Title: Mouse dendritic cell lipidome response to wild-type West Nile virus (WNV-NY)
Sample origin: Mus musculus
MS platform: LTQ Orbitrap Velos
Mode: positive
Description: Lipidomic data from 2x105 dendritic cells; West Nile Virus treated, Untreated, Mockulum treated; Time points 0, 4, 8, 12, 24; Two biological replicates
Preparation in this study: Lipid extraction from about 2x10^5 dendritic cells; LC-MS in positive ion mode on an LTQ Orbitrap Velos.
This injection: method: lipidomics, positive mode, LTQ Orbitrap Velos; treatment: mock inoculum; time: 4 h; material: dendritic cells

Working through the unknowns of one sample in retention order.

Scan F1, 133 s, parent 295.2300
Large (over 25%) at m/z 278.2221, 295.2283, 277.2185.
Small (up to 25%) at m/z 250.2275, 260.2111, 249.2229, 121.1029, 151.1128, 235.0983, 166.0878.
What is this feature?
Precursor loses H2O to 277.2185. Ion C18H31O3+, likely [M+H]+ of C18H30O3; structure open.

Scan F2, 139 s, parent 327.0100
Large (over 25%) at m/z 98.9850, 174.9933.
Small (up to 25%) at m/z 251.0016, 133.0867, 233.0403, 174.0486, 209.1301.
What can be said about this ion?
Tentative composition C9H19Cl3O4P+. Class: Organic phosphoric acids and derivatives.
Ranked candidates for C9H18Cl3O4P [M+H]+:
- Tris(1-chloro-2-propyl)phosphate, CC(CCl)OP(=O)(OC(C)CCl)OC(C)CCl: 30%
- Tris(2-chloropropyl) phosphate, CC(Cl)COP(=O)(OCC(C)Cl)OCC(C)Cl: 4%
- not listed: 66%

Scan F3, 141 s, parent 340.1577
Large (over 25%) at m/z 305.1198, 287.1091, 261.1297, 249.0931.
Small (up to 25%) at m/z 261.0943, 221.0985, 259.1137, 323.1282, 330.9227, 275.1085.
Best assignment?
Precursor loses H2O + NH3 to 305.1198, C3H9NO2 to 249.0931. Tentative composition C20H22NO4+.

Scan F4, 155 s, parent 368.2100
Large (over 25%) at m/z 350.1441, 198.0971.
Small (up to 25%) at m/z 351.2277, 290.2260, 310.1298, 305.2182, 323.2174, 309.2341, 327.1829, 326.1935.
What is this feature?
Ion formula C19H30NO6+; adduct and structure open. This scan alone may not settle the call. Some main peaks are unassigned, so the spectrum may be mixed.

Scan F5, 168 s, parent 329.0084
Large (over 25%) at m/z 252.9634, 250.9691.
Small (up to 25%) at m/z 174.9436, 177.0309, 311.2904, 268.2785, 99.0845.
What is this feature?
Reads as inorganic or metal-containing ion.

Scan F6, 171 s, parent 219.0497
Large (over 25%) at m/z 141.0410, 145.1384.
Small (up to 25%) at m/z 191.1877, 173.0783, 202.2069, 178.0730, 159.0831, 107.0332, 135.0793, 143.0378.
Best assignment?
Ion formula C12H11O2S+; adduct and structure open. This scan alone may not settle the call. Some main peaks are unassigned, so the spectrum may be mixed.

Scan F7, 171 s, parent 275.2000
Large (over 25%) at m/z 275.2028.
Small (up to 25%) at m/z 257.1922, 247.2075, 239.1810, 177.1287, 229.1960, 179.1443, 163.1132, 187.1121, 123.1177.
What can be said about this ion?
Assigned ions: 257.1922 C18H25O+, 247.2075 C17H27O+, 239.1810 C18H23+, 229.1960 C17H25+, 179.1443 C12H19O+, 177.1287 C12H17O+. Tentative composition C18H27O2+.
Ranked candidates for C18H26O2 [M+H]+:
- Nandrolone, CC12CCC3C4CCC(=O)C=C4CCC3C1CCC2O: 7%
- CC12CCC3C4=CC(=O)CCC4CCC3C1CCC2O: 7%
- not listed: 86%

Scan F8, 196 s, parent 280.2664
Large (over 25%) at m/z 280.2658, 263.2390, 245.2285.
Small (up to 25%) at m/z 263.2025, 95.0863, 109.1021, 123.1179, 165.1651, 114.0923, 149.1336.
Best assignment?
Precursor loses NH3 to 263.2390, H2O + NH3 to 245.2285. Peaks explained: 263.2390 C18H31O+, 245.2285 C18H29+, 165.1651 C12H21+, 123.1179 C9H15+, 109.1021 C8H13+, 95.0863 C7H11+. Probably FA 18:2 amide, C18H33NO, as [M+H]+.

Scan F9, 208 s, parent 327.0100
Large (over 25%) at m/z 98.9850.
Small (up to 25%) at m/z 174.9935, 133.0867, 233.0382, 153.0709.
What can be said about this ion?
Tentative composition C9H19Cl3O4P+. Class: Organic phosphoric acids and derivatives.
Ranked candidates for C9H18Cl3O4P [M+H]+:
- Tris(1-chloro-2-propyl)phosphate, CC(CCl)OP(=O)(OC(C)CCl)OC(C)CCl: 30%
- Tris(2-chloropropyl) phosphate, CC(Cl)COP(=O)(OCC(C)Cl)OCC(C)Cl: 4%
- not listed: 66%

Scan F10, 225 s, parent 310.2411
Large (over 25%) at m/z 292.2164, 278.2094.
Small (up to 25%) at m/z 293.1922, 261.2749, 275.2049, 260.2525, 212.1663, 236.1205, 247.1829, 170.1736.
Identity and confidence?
Ion formula C18H32NO3+; adduct and structure open. This scan alone may not settle the call. Some main peaks are unassigned, so the spectrum may be mixed.

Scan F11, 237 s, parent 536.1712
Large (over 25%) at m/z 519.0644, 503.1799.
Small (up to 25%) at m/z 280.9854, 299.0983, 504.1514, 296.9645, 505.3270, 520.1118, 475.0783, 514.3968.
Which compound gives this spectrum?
Reads as siloxane background ion. This scan alone may not settle the call.

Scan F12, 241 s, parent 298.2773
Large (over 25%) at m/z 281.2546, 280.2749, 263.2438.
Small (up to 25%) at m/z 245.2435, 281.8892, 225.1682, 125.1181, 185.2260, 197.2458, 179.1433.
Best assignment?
Tentative composition C18H36NO2+.

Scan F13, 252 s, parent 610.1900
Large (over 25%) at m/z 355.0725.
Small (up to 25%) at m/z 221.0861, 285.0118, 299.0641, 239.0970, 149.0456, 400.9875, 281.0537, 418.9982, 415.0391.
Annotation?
Reads as siloxane background ion.

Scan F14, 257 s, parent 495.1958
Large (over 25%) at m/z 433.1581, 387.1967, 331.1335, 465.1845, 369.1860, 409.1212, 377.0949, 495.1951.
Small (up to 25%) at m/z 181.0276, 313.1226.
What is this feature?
Precursor loses CH2O to 465.1845. Tentative formulas, best first: C21H37O9P2+ (98% of fragment height). Top candidate: [M+H]+ of C21H36O9P2. Assuming C21H37O9P2+: peaks explained: 465.1845 C20H35O8P2+, 433.1581 C19H31O7P2+, 387.1967 C19H32O6P+, 331.1335 C15H24O6P+. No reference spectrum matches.

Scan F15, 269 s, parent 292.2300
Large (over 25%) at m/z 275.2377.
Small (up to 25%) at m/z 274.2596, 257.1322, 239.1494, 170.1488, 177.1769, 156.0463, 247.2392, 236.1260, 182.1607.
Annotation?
Tentative composition C18H30NO2+. This scan alone may not settle the call. Some main peaks are unassigned, so the spectrum may be mixed.

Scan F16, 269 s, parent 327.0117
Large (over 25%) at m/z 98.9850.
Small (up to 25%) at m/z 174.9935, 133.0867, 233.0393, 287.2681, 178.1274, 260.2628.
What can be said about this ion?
Tentative composition C9H19Cl3O4P+. Class: Organic phosphoric acids and derivatives.
Ranked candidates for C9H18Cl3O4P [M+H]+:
- Tris(1-chloro-2-propyl)phosphate, CC(CCl)OP(=O)(OC(C)CCl)OC(C)CCl: 30%
- Tris(2-chloropropyl) phosphate, CC(Cl)COP(=O)(OCC(C)Cl)OCC(C)Cl: 4%
- not listed: 66%

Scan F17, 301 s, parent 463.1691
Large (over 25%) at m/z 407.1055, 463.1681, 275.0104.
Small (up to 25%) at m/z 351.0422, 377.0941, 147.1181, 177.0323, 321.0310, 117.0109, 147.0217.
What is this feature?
Precursor loses C4H8 to 407.1055. Tentative formulas, best first: C20H33O8P2+ (100% of fragment height). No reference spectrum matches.

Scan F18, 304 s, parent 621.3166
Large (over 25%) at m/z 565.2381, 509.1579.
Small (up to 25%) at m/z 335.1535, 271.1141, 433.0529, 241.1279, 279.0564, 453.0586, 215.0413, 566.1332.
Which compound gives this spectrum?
Ion formula C33H51O7P2+; adduct and structure open. This scan alone may not settle the call. Some main peaks are unassigned, so the spectrum may be mixed.

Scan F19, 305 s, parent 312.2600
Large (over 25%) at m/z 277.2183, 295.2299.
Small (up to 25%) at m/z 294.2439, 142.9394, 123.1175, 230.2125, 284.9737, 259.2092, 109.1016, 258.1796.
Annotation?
Low-mass fragments fit 109.1016 C8H13+. No confident formula. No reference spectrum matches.

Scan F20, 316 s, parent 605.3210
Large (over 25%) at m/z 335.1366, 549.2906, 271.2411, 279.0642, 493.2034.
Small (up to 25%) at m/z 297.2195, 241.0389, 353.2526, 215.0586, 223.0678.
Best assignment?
Ion formula C33H51O6P2+; adduct and structure open. This scan alone may not settle the call.

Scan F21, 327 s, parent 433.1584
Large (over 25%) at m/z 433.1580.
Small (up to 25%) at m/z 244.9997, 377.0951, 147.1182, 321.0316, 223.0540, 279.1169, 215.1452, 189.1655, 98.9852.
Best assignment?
Precursor loses C4H8 to 377.0951. Low-mass fragments fit 147.1182 C11H15+. Tentative formulas, best first: C19H31O7P2+ (100% of fragment height). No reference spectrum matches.

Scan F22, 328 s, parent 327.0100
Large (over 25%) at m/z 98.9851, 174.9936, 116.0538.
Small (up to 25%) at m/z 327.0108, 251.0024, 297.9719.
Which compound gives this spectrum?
Ion C9H19Cl3O4P+, likely [M+H]+ of C9H18Cl3O4P; structure open.

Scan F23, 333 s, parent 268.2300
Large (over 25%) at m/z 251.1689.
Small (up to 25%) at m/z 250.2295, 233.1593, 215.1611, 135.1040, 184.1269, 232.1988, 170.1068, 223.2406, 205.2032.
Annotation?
Ion formula C16H30NO2+; adduct and structure open. This scan alone may not settle the call. Some main peaks are unassigned, so the spectrum may be mixed.

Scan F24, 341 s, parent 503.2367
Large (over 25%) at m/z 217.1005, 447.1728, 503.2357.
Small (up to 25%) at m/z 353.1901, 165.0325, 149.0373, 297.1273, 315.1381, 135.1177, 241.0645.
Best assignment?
Precursor loses C4H8 to 447.1728. Tentative formulas, best first: C24H41O7P2+ (97% of fragment height). Top candidate: [M+H]+ of C24H40O7P2. Assuming C24H41O7P2+: fragments: 447.1728 C20H33O7P2+, 353.1901 C19H30O4P+, 217.1005 C10H18O3P+, 165.0325 C5H10O4P+. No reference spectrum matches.

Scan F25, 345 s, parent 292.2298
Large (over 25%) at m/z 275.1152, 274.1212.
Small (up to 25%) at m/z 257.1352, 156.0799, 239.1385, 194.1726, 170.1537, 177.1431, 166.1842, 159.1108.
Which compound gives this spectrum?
Tentative composition C18H30NO2+. Another ion of the same compound would help confirm this. Some main peaks are unassigned, so the spectrum may be mixed.

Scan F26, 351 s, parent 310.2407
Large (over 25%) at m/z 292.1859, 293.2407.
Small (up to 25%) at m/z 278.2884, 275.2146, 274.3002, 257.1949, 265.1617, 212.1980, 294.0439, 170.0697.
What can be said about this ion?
Ion formula C18H32NO3+; adduct and structure open. This scan alone may not settle the call. Some main peaks are unassigned, so the spectrum may be mixed.

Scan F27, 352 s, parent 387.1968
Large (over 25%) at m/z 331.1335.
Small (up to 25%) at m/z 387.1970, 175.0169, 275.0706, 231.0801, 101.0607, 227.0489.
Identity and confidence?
Precursor loses C4H8 to 331.1335. Tentative formulas, best first: C19H32O6P+ (100% of fragment height). Assuming C19H32O6P+: main product ions: 331.1335 C15H24O6P+, 275.0706 C11H16O6P+, 175.0169 C6H8O4P+. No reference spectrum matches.

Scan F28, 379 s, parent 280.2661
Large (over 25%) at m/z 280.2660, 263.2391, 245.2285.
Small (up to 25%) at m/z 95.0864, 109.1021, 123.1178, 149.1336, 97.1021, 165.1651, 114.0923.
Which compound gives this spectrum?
Precursor loses NH3 to 263.2391, H2O + NH3 to 245.2285. Probably FA 18:2 amide, C18H33NO, as [M+H]+.

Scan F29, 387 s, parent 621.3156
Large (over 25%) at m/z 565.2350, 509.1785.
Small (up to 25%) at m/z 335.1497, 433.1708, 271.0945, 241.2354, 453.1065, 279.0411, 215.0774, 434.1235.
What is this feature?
Ion formula C33H51O7P2+; adduct and structure open. This scan alone may not settle the call. Some main peaks are unassigned, so the spectrum may be mixed.

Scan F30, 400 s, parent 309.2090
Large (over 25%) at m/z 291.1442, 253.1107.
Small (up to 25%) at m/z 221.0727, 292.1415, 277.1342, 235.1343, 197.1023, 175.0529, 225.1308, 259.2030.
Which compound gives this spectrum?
Ion formula C18H29O4+; adduct and structure open. This scan alone may not settle the call. Some main peaks are unassigned, so the spectrum may be mixed.

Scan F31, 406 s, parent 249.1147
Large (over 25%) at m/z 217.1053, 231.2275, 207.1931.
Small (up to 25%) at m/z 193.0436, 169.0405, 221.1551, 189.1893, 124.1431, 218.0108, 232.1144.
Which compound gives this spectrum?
Tentative composition C14H17O4+. This scan alone may not settle the call. Some main peaks are unassigned, so the spectrum may be mixed.

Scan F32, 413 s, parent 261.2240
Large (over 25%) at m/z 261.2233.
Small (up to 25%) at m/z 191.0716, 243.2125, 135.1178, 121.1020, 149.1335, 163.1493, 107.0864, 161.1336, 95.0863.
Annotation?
Precursor loses H2O to 243.2125. Ion formula C18H29O+; adduct and structure open.

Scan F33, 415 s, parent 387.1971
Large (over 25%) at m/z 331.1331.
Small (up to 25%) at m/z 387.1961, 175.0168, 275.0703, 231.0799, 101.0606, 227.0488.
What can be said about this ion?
Precursor loses C4H8 to 331.1331. Tentative formulas, best first: C19H32O6P+ (100% of fragment height). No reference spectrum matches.

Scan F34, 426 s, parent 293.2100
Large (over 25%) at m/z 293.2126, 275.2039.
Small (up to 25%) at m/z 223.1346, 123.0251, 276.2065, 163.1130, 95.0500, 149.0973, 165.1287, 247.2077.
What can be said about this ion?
No confident formula. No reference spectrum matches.
